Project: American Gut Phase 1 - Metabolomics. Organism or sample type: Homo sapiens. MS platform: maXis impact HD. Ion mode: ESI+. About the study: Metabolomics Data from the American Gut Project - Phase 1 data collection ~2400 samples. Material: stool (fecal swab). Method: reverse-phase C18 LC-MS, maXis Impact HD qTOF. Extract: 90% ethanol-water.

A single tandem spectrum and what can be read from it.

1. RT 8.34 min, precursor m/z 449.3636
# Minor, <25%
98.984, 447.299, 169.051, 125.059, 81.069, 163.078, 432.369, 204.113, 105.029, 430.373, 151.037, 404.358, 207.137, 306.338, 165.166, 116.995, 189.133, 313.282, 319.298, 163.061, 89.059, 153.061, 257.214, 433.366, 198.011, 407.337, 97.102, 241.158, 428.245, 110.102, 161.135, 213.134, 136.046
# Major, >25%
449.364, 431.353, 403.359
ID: Ion formula probably C28H49O4+.
